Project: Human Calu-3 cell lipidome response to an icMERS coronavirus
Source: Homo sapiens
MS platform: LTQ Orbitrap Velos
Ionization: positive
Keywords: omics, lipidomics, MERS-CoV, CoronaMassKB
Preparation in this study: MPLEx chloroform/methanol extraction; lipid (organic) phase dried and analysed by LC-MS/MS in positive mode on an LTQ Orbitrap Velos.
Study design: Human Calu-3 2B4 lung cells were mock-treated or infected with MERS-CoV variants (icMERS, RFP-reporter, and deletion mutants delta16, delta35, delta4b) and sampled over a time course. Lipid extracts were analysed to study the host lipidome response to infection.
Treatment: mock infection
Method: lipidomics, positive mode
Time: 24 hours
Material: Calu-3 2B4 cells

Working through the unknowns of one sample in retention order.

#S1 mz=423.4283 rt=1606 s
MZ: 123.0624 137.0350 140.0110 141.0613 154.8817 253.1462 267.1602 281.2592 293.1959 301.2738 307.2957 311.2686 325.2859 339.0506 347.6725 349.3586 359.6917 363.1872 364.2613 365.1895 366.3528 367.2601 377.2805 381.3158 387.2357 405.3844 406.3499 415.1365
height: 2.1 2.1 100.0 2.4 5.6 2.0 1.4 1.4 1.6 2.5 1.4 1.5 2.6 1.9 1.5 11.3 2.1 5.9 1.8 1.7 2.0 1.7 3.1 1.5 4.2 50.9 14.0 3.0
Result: Tentative composition C27H55N2O+. This scan alone may not settle the call. Much of the strong signal is not assigned to this ion.

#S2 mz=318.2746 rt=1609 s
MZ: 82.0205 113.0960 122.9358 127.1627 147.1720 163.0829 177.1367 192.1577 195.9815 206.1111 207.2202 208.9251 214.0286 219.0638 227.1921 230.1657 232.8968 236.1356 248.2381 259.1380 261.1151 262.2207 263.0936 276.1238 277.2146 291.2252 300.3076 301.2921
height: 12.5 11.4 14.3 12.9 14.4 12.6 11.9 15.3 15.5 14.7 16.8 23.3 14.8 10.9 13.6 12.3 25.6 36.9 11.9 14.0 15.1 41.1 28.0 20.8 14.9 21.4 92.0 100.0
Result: The ion is C19H37NNaO+. Another ion of the same compound would help confirm this. Much of the strong signal is not assigned to this ion.

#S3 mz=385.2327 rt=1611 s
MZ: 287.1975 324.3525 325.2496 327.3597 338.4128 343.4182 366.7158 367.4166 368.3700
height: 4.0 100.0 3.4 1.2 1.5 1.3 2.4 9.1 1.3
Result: Tentative composition C22H34NaO4+. This scan alone may not settle the call. Much of the strong signal is not assigned to this ion.

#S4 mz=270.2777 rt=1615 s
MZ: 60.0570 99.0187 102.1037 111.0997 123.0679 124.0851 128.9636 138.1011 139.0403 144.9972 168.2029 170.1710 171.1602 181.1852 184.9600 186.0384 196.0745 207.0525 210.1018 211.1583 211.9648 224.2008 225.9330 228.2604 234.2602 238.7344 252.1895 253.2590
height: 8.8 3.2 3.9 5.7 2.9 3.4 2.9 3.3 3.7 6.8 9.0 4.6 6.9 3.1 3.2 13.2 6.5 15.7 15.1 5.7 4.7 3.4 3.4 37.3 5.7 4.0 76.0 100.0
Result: Tentative composition C17H36NO+. This scan alone may not settle the call. Much of the strong signal is not assigned to this ion.

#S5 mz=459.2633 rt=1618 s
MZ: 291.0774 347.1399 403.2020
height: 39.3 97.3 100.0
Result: Tentative composition C27H40O4P+. Confidence 0.54.
Annotated peaks: 403.2020 C23H32O4P+ loss of C4H8; 347.1399 C19H24O4P+; 291.0774 C15H16O4P+

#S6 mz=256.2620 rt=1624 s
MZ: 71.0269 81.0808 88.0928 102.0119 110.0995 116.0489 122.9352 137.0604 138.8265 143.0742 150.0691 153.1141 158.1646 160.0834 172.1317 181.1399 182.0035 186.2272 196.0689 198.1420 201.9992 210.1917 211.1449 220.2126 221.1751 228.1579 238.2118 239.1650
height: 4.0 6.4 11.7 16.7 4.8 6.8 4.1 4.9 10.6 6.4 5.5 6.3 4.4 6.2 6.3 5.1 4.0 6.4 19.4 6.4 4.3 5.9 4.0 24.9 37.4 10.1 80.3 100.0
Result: Tentative composition C16H34NO+. Much of the strong signal is not assigned to this ion.

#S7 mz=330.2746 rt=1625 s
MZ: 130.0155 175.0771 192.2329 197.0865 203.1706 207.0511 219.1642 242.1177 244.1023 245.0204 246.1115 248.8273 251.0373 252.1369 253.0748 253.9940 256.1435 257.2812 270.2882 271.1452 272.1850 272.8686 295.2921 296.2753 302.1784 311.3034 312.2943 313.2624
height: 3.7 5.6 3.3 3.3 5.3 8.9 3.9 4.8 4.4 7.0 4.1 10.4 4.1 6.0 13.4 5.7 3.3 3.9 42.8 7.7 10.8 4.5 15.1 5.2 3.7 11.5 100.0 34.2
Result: The ion is C20H37NNaO+. Another ion of the same compound would help confirm this.

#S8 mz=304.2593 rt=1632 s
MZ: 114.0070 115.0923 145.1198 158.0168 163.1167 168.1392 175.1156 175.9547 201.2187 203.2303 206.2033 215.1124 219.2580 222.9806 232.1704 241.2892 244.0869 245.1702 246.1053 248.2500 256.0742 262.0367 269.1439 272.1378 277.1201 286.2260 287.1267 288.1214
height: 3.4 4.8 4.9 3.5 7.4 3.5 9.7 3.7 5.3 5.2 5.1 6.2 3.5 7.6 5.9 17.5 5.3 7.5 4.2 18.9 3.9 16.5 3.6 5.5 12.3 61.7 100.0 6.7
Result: The ion is C18H35NNaO+. Another ion of the same compound would help confirm this.

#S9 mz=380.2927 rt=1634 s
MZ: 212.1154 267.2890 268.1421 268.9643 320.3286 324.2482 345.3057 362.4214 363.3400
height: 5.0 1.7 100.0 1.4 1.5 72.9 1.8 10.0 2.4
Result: The ion is C26H38NO+. This scan alone may not settle the call. Much of the strong signal is not assigned to this ion.

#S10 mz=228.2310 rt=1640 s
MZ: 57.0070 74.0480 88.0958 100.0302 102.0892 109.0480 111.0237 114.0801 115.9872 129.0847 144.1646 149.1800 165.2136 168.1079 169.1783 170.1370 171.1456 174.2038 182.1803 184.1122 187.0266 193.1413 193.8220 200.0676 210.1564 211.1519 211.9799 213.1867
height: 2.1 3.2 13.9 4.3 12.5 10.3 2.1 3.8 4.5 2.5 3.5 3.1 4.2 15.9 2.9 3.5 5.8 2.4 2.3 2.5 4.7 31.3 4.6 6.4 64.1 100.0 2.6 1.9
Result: Tentative composition C14H30NO+. This scan alone may not settle the call. Much of the strong signal is not assigned to this ion.

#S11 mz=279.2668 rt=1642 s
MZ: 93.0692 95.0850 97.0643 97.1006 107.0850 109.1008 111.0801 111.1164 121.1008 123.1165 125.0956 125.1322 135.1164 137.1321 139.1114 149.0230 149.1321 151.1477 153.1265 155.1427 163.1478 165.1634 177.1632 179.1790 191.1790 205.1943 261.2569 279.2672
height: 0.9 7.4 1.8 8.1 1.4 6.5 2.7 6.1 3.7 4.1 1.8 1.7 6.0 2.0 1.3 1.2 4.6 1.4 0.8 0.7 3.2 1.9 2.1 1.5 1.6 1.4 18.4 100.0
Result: A weak lead: FA 19:1, C19H36O2, [M+H-H2O]+. Confidence 0.52.
Annotated peaks: 279.2672 C19H35O+ (precursor); 261.2569 C19H33+ loss of H2O; 205.1943 C15H25+ loss of C4H10O; 191.1790 C14H23+ loss of C5H12O; 179.1790 C13H23+; 177.1632 C13H21+; 165.1634 C12H21+; 163.1478 C12H19+; 155.1427 C10H19O+; 153.1265 C10H17O+; 151.1477 C11H19+; 149.1321 C11H17+; 139.1114 C9H15O+; 137.1321 C10H17+; 135.1164 C10H15+; 125.1322 C9H17+; 125.0956 C8H13O+; 123.1165 C9H15+; 121.1008 C9H13+; 111.1164 C8H15+; 111.0801 C7H11O+; 109.1008 C8H13+; 107.0850 C8H11+; 97.1006 C7H13+; 97.0643 C6H9O+; 95.0850 C7H11+; 93.0692 C7H9+

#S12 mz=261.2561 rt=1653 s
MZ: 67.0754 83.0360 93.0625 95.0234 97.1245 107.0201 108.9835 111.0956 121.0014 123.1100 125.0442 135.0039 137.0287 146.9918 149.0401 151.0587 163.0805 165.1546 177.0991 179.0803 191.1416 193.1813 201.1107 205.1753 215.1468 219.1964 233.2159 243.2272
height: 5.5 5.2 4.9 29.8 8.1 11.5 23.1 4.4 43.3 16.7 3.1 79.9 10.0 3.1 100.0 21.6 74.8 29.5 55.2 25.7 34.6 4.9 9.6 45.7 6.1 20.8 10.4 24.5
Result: The ion is C19H33+. This scan alone may not settle the call. Much of the strong signal is not assigned to this ion.

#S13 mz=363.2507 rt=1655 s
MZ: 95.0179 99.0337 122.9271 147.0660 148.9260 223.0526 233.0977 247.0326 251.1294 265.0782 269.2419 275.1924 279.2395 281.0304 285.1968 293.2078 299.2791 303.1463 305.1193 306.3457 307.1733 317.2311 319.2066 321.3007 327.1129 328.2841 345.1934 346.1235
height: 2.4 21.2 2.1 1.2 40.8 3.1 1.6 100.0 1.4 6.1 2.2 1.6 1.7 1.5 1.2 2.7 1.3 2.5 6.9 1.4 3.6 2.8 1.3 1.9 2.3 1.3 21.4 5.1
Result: The ion is C22H35O4+. This scan alone may not settle the call. Much of the strong signal is not assigned to this ion.

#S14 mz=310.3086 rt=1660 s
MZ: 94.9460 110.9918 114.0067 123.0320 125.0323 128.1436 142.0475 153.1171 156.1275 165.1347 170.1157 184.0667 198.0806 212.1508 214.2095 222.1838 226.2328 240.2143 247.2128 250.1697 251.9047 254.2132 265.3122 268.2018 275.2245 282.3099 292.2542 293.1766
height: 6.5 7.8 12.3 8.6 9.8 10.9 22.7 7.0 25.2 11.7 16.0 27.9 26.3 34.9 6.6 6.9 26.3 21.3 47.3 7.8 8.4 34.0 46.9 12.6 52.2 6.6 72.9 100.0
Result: Tentative composition C20H40NO+. Much of the strong signal is not assigned to this ion.

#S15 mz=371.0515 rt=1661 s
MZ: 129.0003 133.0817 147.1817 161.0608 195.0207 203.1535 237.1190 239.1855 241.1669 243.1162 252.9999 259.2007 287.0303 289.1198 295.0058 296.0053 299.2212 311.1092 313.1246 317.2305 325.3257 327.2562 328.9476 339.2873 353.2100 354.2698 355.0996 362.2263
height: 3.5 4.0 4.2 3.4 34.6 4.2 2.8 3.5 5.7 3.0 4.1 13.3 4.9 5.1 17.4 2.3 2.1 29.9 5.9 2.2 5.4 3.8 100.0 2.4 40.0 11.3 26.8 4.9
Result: Likely metal adduct ion. This scan alone may not settle the call. Confidence 0.76.

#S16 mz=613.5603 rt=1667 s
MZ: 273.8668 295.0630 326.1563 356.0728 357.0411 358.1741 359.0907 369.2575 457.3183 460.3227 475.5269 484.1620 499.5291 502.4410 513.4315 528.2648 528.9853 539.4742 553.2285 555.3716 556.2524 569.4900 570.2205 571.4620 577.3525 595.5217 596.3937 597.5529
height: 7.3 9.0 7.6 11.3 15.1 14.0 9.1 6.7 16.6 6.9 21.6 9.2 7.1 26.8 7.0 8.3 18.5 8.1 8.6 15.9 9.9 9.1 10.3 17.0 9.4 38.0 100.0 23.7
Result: Tentative composition C38H74N2NaO2+. Another ion of the same compound would help confirm this. Much of the strong signal is not assigned to this ion.

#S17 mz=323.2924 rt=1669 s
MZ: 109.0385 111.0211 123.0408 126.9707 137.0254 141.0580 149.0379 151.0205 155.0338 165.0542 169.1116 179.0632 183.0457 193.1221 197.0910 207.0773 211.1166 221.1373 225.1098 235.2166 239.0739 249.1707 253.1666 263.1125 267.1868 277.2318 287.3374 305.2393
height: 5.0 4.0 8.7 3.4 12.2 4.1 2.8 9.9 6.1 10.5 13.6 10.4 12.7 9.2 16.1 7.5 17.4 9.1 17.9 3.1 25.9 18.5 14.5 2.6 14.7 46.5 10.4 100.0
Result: Tentative composition C21H39O2+. This scan alone may not settle the call. Much of the strong signal is not assigned to this ion.

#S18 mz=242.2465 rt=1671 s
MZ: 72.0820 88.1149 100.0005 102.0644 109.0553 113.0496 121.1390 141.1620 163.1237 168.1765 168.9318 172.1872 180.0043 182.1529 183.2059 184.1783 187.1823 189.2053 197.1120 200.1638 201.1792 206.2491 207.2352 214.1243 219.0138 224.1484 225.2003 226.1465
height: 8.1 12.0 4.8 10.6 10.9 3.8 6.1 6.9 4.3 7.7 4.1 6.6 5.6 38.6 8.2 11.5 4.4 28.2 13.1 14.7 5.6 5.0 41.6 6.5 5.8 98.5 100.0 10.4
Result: Tentative composition C15H32NO+. This scan alone may not settle the call. Much of the strong signal is not assigned to this ion.

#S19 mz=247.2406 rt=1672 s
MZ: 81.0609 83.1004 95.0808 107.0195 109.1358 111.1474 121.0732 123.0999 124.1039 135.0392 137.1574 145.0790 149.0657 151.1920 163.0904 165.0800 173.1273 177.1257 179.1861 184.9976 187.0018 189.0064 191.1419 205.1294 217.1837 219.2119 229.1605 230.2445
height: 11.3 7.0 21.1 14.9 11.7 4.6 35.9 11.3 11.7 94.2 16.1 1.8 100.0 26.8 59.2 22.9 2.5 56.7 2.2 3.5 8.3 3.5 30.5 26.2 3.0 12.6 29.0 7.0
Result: The ion is C18H31+. This scan alone may not settle the call. Much of the strong signal is not assigned to this ion.
